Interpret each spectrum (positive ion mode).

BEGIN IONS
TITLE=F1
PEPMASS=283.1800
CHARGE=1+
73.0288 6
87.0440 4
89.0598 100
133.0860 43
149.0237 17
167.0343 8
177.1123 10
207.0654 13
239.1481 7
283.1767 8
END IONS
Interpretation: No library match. No confident formula. Fragments with one fitting formula: 133.0860 C6H13O3+, 89.0598 C4H9O2+, 73.0288 C3H5O2+. Often a marker: 133.0860 (polyethylene glycol unit), 89.0598 (polyethylene glycol unit); isomers are possible. tR 2.6 min.

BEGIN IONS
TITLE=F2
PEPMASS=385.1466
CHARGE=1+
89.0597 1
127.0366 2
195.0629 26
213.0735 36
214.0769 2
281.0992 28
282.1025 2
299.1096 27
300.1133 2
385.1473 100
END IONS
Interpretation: [M+Na]+ of C16H26O9, probably CC(O)CC(=O)OC(C)CC(=O)OC(C)CC(=O)OC(C)CC(=O)O. Class: Carboxylic acids and derivatives. tR 2.7 min.
Possible structures for C16H26O9 [M+Na]+ (probability): CC(O)CC(=O)OC(C)CC(=O)OC(C)CC(=O)OC(C)CC(=O)O, p=78%; other, p=22%
Peaks: 127.0366: C4H8NaO3+; 195.0629: C8H12NaO4+; 213.0735: C8H14NaO5+; 281.0992: C12H18NaO6+; 299.1096: C12H20NaO7+; 385.1473: C16H26NaO9+ (precursor)

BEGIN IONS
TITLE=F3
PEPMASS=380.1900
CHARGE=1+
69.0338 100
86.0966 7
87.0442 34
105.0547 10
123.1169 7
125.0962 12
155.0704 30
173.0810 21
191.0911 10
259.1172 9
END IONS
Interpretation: [M+NH4]+ of C16H26O9, probably CC(O)CC(=O)OC(C)CC(=O)OC(C)CC(=O)OC(C)CC(=O)O. Class: Carboxylic acids and derivatives. tR 2.7 min.
Possible structures for C16H26O9 [M+NH4]+ (probability): CC(O)CC(=O)OC(C)CC(=O)OC(C)CC(=O)OC(C)CC(=O)O, p=76%; other, p=24%
Peaks: 69.0338: C4H5O+; 87.0442: C4H7O2+; 105.0547: C4H9O3+; 123.1169: C9H15+; 125.0962: C8H13O+; 155.0704: C8H11O3+; 173.0810: C8H13O4+; 191.0911: C8H15O5+; 259.1172: C12H19O6+

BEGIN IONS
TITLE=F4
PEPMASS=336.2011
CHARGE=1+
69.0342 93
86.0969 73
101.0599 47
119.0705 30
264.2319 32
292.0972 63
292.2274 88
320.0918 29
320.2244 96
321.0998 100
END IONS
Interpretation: Ion formula C15H30NO7+; adduct and structure open. This scan alone may not settle the call. tR 2.7 min.

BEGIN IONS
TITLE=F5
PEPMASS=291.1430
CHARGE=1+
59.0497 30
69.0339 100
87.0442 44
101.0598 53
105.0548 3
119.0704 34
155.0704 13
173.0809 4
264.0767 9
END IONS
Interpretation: [M+H]+ of C13H22O7; best candidate, uncertain: COC(=O)CC(C)OC(=O)CC(C)OC(=O)CC(C)O. Class: Carboxylic acids and derivatives. tR 2.7 min.
Possible structures for C13H22O7 [M+H]+ (probability): COC(=O)CC(C)OC(=O)CC(C)OC(=O)CC(C)O, p=54%; 3-[3-(4-hydroxybutanoyloxy)pentanoyloxy]butanoic acid, CCC(CC(=O)OC(C)CC(=O)O)OC(=O)CCCO, p=4%; other, p=42%
Peaks: 59.0497: C3H7O+; 69.0339: C4H5O+; 87.0442: C4H7O2+; 101.0598: C5H9O2+; 119.0704: C5H11O3+; 155.0704: C8H11O3+

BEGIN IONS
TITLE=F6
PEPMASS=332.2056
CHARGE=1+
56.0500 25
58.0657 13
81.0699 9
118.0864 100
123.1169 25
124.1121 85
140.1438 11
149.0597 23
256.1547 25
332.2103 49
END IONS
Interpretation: C16H30NO6+; most likely C16H29NO6 as [M+H]+. No structure assigned. tR 2.7 min.
Peaks: 56.0500: C3H6N+; 58.0657: C3H8N+; 81.0699: C6H9+; 118.0864: C5H12NO2+; 123.1169: C9H15+; 124.1121: C8H14N+; 140.1438: C9H18N+; 149.0597: C9H9O2+; 256.1547: C13H22NO4+; 332.2103: C16H30NO6+ (precursor)

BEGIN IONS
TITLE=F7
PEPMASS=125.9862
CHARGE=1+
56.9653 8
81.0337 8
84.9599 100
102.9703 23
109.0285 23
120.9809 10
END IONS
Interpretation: Probably not a sample metabolite as such: calcium adduct ion, CaC3H4NO2+. tR 2.8 min.

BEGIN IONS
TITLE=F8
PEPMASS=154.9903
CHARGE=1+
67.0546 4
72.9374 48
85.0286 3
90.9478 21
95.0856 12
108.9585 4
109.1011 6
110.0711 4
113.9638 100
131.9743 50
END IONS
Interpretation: Likely inorganic or metal-containing ion. tR 2.8 min.

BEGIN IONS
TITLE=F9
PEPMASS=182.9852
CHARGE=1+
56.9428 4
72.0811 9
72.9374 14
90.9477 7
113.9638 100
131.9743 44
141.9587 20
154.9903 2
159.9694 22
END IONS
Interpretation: Likely inorganic or metal-containing ion. tR 2.9 min.

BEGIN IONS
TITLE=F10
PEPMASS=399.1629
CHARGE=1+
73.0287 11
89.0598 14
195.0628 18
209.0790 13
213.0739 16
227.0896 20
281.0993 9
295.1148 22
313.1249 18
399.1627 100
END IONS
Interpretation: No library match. No confident formula. Fragments with one fitting formula: 89.0598 C4H9O2+, 73.0287 C3H5O2+. Often a marker: 89.0598 (polyethylene glycol unit); isomers are possible. tR 2.9 min.

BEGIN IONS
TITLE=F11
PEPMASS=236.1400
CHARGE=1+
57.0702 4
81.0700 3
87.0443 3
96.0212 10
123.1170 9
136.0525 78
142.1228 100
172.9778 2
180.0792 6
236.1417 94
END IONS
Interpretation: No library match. No confident formula. Fragments with one fitting formula: 142.1228 C8H16NO+, 123.1170 C9H15+. tR 2.9 min.

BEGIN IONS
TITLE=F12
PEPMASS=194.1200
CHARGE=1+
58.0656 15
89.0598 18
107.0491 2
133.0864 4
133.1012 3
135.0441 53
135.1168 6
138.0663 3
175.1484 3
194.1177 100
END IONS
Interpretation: C11H16NO2+; most likely C11H15NO2 as [M+H]+. No structure assigned. tR 2.9 min.
Possible structures for C11H15NO2 [M+H]+ (probability): Butyl 4-aminobenzoate, CCCCOC(=O)c1ccc(N)cc1, p=20%; pentyl pyridine-4-carboxylate, CCCCCOC(=O)c1ccncc1, p=4%; other, p=76%
Peaks: 58.0656: C3H8N+; 107.0491: C7H7O+; 133.1012: C10H13+; 135.0441: C8H7O2+; 135.1168: C10H15+; 194.1177: C11H16NO2+ (precursor)

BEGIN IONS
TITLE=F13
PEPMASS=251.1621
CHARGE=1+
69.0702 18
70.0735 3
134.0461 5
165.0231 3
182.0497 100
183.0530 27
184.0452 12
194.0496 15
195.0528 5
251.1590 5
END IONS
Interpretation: Tentative composition C13H24NaO3+. This scan alone may not settle the call. Much of the strong signal is not assigned to this ion. tR 3.0 min.

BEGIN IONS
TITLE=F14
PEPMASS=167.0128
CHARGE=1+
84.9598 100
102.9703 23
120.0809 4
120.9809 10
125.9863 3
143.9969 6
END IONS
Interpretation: Likely inorganic or metal-containing ion. tR 3.0 min.

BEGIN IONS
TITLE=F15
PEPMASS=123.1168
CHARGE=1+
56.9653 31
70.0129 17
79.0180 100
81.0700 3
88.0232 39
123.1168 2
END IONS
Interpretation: Tentative composition C9H15+. Much of the strong signal is not assigned to this ion. tR 3.0 min.

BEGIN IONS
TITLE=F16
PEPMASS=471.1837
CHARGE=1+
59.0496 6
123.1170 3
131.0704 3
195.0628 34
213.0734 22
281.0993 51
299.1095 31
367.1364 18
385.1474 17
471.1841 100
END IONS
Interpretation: [M+Na]+ of C20H32O11, probably CC(O)CC(=O)OC(C)CC(=O)OC(C)CC(=O)OC(C)CC(=O)OC(C)CC(=O)O. Class: Carboxylic acids and derivatives. tR 3.0 min.
Possible structures for C20H32O11 [M+Na]+ (probability): CC(O)CC(=O)OC(C)CC(=O)OC(C)CC(=O)OC(C)CC(=O)OC(C)CC(=O)O, p=77%; other, p=23%
Peaks: 59.0496: C3H7O+; 123.1170: C9H15+; 131.0704: C6H11O3+ from *C(C)OC(=O)CC(C)O; 195.0628: C8H12NaO4+; 213.0734: C8H14NaO5+; 281.0993: C12H18NaO6+; 299.1095: C12H20NaO7+; 367.1364: C16H24NaO8+; 385.1474: C16H26NaO9+; 471.1841: C20H32NaO11+ (precursor)

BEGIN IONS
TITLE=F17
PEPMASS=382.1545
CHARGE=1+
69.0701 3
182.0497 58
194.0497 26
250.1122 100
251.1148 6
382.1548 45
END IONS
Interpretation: [M+H]+ of C16H23N5O4S, probably CSc1nc(NCC=C(C)C)c2ncn(C3OC(CO)C(O)C3O)c2n1. Class: Purine nucleosides. tR 3.0 min.
Possible structures for C16H23N5O4S [M+H]+ (probability): CSc1nc(NCC=C(C)C)c2ncn(C3OC(CO)C(O)C3O)c2n1, p=77%; other, p=23%
Peaks: 182.0497: C6H8N5S+; 194.0497: C7H8N5S+; 250.1122: C11H16N5S+ from *n1cnc2c(NCC=C(C)C)nc(SC)nc21; 382.1548: C16H24N5O4S+ (precursor)

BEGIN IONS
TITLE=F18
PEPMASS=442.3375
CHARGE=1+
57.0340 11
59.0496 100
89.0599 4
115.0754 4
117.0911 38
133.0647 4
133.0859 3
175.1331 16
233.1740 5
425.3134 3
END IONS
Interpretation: [M+NH4]+ of C21H44O8, probably PPG (7), CC(O)COC(C)COC(C)COC(C)COC(C)COC(C)COC(C)CO. Class: Organooxygen compounds. tR 3.0 min.
Possible structures for C21H44O8 [M+NH4]+ (probability): PPG (7), CC(O)COC(C)COC(C)COC(C)COC(C)COC(C)COC(C)CO, p=86%; CC(O)COCC(C)OCC(C)OCC(C)OCC(C)OCC(C)OCC(C)O, p=3%; other, p=11%
Peaks: 57.0340: C3H5O+; 59.0496: C3H7O+; 115.0754: C6H11O2+; 117.0911: C6H13O2+; 175.1331: C9H19O3+; 233.1740: C12H25O4+

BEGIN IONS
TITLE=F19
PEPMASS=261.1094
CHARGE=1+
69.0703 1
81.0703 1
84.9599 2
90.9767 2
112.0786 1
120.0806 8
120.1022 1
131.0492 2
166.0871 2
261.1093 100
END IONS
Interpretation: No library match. No confident formula. Fragments with one fitting formula: 120.1022 C5H14NO2+, 120.0806 C8H10N+, 81.0703 C6H9+, 69.0703 C5H9+. Often a marker: 120.0806 (phenylalanine immonium); isomers are possible. tR 3.1 min.

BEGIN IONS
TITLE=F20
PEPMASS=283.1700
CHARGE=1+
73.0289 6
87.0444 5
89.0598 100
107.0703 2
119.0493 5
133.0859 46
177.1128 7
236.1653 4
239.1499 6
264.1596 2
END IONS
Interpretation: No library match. No confident formula. Fragments with one fitting formula: 133.0859 C6H13O3+, 89.0598 C4H9O2+, 73.0289 C3H5O2+. Often a marker: 133.0859 (polyethylene glycol unit), 89.0598 (polyethylene glycol unit); isomers are possible. tR 3.1 min.

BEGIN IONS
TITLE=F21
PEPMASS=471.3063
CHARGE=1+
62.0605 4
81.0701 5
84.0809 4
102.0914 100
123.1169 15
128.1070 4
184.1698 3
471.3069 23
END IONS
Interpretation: Tentative composition C24H43N2O7+. tR 3.1 min.
Peaks: 62.0605: C2H8NO+; 81.0701: C6H9+; 102.0914: C5H12NO+; 123.1169: C9H15+; 128.1070: C7H14NO+; 471.3069: C24H43N2O7+ (precursor)

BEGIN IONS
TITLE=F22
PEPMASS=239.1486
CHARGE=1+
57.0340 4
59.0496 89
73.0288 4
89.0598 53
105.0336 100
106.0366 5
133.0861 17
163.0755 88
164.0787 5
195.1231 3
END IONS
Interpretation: [M+H]+ of C10H22O6; best candidate, uncertain: pentaethylene glycol, OCCOCCOCCOCCOCCO. Class: Organooxygen compounds. tR 3.1 min.
Possible structures for C10H22O6 [M+H]+ (probability): pentaethylene glycol, OCCOCCOCCOCCOCCO, p=53%; other, p=47%
Peaks: 59.0496: C3H7O+; 89.0598: C4H9O2+; 105.0336: C7H5O+; 133.0861: C6H13O3+

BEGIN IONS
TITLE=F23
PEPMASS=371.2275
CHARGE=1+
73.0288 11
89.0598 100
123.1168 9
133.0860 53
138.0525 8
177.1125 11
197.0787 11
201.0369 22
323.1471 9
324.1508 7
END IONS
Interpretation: [M+H]+ of C16H34O9; best candidate, uncertain: Octaethylene glycol, OCCOCCOCCOCCOCCOCCOCCOCCO. Another ion of the same compound would help confirm this. tR 3.1 min.
Peaks: 73.0288: C3H5O2+; 89.0598: C4H9O2+; 123.1168: C9H15+; 133.0860: C6H13O3+; 177.1125: C8H17O4+

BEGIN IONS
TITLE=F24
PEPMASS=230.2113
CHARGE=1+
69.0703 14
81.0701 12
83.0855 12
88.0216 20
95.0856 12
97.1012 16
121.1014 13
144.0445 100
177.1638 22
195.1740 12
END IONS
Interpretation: Ion formula C13H28NO2+; adduct and structure open. tR 3.1 min.

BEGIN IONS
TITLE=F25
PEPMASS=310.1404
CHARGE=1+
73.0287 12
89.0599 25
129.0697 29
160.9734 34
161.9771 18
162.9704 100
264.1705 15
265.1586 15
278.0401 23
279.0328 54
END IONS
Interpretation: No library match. No confident formula. Fragments with one fitting formula: 129.0697 C10H9+, 89.0599 C4H9O2+, 73.0287 C3H5O2+. Often a marker: 89.0599 (polyethylene glycol unit); isomers are possible. tR 3.1 min.

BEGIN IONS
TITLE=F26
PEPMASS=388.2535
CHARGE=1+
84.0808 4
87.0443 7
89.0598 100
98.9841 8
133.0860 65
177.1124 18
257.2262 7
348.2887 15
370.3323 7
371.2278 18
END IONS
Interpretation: [M+NH4]+ of C16H34O9, probably Octaethylene glycol, OCCOCCOCCOCCOCCOCCOCCOCCO. Class: Organooxygen compounds. tR 3.1 min.
Possible structures for C16H34O9 [M+NH4]+ (probability): Octaethylene glycol, OCCOCCOCCOCCOCCOCCOCCOCCO, p=87%; other, p=13%
Peaks: 87.0443: C4H7O2+; 89.0598: C4H9O2+ from *CCOCCO; 133.0860: C6H13O3+ from *CCOCCOCCO; 177.1124: C8H17O4+ from *CCOCCOCCOCCO; 371.2278: C16H35O9+

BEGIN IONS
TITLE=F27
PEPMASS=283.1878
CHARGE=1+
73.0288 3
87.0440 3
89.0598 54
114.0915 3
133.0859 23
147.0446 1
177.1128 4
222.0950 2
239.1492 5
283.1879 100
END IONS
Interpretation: Tentative composition C14H28NaO4+. This scan alone may not settle the call. tR 3.1 min.
Peaks: 73.0288: C3H5O2+; 87.0440: C4H7O2+; 283.1879: C14H28NaO4+ (precursor)

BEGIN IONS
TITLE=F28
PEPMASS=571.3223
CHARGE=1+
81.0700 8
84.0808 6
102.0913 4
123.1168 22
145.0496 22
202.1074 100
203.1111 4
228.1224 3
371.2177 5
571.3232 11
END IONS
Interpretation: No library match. No confident formula. Fragments with one fitting formula: 123.1168 C9H15+, 84.0808 C5H10N+, 81.0700 C6H9+. tR 3.2 min.

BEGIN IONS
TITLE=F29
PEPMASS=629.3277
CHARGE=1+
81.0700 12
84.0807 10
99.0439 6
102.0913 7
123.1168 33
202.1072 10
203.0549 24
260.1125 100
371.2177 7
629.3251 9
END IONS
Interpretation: Tentative composition C30H49N2O12+. tR 3.2 min.
Peaks: 81.0700: C6H9+; 84.0807: C5H10N+; 99.0439: C5H7O2+; 102.0913: C5H12NO+; 123.1168: C9H15+; 202.1072: C9H16NO4+; 203.0549: C8H11O6+; 260.1125: C11H18NO6+; 371.2177: C18H31N2O6+; 629.3251: C30H49N2O12+ (precursor)

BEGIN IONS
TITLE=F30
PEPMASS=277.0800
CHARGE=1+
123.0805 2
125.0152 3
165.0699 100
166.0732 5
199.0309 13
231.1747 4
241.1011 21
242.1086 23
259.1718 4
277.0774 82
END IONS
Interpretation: Tentative composition C19H14Cl+. tR 3.2 min.
Possible structures (probability): (2-Chlorophenyl)diphenylmethanol, OC(c1ccccc1)(c1ccccc1)c1ccccc1Cl as [M+H-H2O]+, p=30%; 9-(3-chlorophenyl)-4aH-fluorene, Clc1cccc(C2=C3C=CC=CC3c3ccccc32)c1 as [M+H]+, p=4%; other, p=66%
Peaks: 165.0699: C13H9+; 199.0309: C13H8Cl+; 241.1011: C19H13+; 242.1086: C19H14+•; 277.0774: C19H14Cl+ (precursor)

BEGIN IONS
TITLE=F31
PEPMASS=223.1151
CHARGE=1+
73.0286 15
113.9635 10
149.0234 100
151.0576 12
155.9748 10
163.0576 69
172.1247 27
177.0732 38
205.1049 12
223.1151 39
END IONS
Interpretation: C13H19OS+; most likely C13H18OS as [M+H]+. No structure assigned. This scan alone may not settle the call. tR 3.2 min.
Peaks: 151.0576: C9H11S+; 163.0576: C10H11S+; 172.1247: C13H16+•; 177.0732: C11H13S+; 205.1049: C13H17S+; 223.1151: C13H19OS+ (precursor)

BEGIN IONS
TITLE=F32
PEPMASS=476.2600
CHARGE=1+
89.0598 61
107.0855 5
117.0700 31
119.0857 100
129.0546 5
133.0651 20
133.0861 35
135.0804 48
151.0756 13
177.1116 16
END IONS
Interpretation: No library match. Tentative formulas, best first: C21H38N3O9+ (score 0.12, explains 92%). Fragments with one fitting formula: 135.0804 C9H11O+, 133.0861 C6H13O3+, 129.0546 C6H9O3+, 119.0857 C9H11+, 117.0700 C9H9+, 89.0598 C4H9O2+. Often a marker: 133.0861 (polyethylene glycol unit), 89.0598 (polyethylene glycol unit); isomers are possible. tR 3.2 min.

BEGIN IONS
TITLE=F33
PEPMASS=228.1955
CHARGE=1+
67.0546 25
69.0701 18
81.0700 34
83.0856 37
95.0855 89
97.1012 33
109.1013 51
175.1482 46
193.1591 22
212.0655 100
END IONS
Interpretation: Ion formula C13H26NO2+; adduct and structure open. tR 3.2 min.
Peaks: 67.0546: C5H7+; 69.0701: C5H9+; 81.0700: C6H9+; 83.0856: C6H11+; 95.0855: C7H11+; 97.1012: C7H13+; 109.1013: C8H13+; 175.1482: C13H19+; 193.1591: C13H21O+

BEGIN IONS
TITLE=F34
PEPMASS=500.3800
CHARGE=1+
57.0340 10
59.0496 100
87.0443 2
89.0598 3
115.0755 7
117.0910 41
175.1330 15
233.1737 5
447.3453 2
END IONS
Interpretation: [M+NH4]+ of C24H50O9, probably PPG (8), CC(O)COC(C)COC(C)COC(C)COC(C)COC(C)COC(C)COC(C)CO. Class: Organooxygen compounds. tR 3.3 min.
Possible structures for C24H50O9 [M+NH4]+ (probability): PPG (8), CC(O)COC(C)COC(C)COC(C)COC(C)COC(C)COC(C)COC(C)CO, p=72%; CC(O)COC(C)COC(C)COC(C)COCC(C)OCC(C)OCC(C)OCC(C)O, p=6%; other, p=22%
Peaks: 57.0340: C3H5O+; 59.0496: C3H7O+; 115.0755: C6H11O2+; 117.0910: C6H13O2+; 175.1330: C9H19O3+; 233.1737: C12H25O4+

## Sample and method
Source given for the study: environmental samples
Instrument: Q Exactive
Preparation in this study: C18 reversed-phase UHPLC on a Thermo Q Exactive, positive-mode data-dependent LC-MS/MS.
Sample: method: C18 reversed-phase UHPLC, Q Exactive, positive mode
Dataset: EMP 500 Metabolomics
